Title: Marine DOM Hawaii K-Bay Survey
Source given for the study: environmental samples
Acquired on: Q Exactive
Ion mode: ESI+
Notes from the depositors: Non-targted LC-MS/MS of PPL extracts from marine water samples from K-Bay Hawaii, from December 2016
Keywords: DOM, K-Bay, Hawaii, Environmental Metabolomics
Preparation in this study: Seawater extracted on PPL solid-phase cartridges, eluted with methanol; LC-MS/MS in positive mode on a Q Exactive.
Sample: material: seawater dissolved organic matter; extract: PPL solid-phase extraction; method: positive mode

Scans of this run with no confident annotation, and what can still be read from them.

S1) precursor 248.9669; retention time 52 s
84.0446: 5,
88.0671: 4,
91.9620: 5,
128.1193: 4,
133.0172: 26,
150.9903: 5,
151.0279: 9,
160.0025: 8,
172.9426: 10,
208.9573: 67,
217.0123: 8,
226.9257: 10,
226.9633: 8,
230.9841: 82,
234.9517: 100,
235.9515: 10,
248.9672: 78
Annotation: Reads as inorganic or metal-containing ion. A better scan would help confirm this. (p = 0.78)

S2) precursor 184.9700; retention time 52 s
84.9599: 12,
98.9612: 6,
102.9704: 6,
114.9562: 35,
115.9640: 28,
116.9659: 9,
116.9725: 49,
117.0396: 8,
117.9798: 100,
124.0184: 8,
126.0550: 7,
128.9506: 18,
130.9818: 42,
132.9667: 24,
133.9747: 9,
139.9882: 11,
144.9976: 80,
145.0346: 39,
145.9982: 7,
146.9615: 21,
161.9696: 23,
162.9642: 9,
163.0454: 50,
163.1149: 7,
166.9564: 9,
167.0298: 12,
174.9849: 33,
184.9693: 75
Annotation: Reads as inorganic or metal-containing ion. (p = 0.80)

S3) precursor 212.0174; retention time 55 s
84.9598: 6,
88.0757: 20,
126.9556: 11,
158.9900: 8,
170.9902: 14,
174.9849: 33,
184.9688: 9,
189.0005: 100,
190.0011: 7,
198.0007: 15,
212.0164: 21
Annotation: Likely calcium adduct ion: CaC6H10N3OS+. (p = 0.66)

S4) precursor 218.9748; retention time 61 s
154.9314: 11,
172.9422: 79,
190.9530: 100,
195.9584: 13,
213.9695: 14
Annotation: Reads as inorganic or metal-containing ion. (p = 0.80)

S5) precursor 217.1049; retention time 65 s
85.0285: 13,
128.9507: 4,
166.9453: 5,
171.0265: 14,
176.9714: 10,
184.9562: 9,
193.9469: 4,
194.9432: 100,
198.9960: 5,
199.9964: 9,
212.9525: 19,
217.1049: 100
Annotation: Reads as inorganic or metal-containing ion. A better scan would help confirm this. (p = 0.77)

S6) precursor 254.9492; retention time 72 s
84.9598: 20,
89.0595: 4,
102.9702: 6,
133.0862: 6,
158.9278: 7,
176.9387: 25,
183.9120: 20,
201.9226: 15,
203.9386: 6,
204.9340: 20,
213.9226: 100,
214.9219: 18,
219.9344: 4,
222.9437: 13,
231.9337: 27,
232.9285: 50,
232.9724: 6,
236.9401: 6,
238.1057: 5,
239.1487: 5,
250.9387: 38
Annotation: Reads as inorganic or metal-containing ion. (p = 0.80)

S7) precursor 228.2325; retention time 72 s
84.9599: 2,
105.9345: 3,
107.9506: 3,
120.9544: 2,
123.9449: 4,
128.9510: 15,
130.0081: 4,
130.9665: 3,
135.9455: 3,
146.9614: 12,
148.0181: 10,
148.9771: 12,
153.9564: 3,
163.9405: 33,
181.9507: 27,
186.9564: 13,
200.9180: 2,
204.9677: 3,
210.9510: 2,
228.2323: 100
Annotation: Reads as inorganic or metal-containing ion. (p = 0.80)

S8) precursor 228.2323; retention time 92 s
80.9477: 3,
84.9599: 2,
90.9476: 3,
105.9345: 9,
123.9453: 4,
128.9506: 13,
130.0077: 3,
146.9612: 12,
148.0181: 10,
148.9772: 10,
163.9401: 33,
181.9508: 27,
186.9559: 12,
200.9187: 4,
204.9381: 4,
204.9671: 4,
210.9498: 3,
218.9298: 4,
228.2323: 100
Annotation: Reads as inorganic or metal-containing ion. (p = 0.80)

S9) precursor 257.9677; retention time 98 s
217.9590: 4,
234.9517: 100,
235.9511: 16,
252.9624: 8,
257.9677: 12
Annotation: Reads as inorganic or metal-containing ion. A better scan would help confirm this. (p = 0.78)

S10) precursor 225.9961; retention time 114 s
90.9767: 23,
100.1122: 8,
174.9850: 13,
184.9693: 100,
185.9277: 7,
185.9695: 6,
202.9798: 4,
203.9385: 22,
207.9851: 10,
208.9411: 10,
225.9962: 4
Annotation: Reads as inorganic or metal-containing ion. (p = 0.80)

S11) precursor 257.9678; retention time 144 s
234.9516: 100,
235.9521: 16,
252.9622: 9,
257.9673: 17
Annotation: Reads as inorganic or metal-containing ion. A better scan would help confirm this. (p = 0.78)

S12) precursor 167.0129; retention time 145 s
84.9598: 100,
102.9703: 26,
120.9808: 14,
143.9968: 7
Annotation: Reads as inorganic or metal-containing ion. (p = 0.80)

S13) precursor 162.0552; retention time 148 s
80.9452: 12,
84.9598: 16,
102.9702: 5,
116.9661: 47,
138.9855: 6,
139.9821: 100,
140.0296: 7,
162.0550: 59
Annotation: Likely magnesium adduct ion: MgC3H12N3OS+. (p = 0.56)

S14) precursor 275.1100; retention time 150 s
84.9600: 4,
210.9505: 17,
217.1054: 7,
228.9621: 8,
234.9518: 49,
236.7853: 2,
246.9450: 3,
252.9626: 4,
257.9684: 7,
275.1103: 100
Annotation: Reads as inorganic or metal-containing ion. (p = 0.80)

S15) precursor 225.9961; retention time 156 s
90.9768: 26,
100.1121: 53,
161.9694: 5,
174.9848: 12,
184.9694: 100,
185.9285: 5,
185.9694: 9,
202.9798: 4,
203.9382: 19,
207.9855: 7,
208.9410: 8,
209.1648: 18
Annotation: Reads as inorganic or metal-containing ion. (p = 0.80)

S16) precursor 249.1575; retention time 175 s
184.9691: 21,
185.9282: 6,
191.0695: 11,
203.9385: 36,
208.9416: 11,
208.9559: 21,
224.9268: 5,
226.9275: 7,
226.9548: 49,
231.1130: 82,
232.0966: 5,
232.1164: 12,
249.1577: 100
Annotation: Tentative composition C12H22N2NaO2+. This ion alone may not settle the call. Much of the strong signal is not assigned to this ion.

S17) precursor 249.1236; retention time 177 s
184.9689: 10,
185.9273: 7,
203.1174: 6 C12H15N2O+ (loss of CH2O2),
203.9384: 21,
208.9429: 8,
208.9572: 6,
216.0893: 7,
226.9230: 7,
226.9538: 31,
231.1129: 100 C13H15N2O2+ (loss of H2O),
232.1161: 23,
249.1235: 53 C13H17N2O3+ (precursor)
Annotation: Tentative composition C13H17N2O3+. (p = 0.70)

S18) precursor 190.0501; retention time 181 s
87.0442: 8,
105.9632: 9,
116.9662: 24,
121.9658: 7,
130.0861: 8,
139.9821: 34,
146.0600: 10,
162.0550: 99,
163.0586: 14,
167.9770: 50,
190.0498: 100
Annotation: Likely Kynurenic acid, O=C(O)c1cc(=O)c2ccccc2[nH]1 (C10H7NO3, [M+H]+).

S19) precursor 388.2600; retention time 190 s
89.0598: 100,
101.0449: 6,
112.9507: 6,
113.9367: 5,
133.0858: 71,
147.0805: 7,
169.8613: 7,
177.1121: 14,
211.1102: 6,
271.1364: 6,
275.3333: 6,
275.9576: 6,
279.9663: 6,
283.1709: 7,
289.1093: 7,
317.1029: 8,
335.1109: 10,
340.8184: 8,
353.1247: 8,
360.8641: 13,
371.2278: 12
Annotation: Ranked ion formulas (unconfirmed): C20H39NO4P+ (score 0.17, explains 44%).
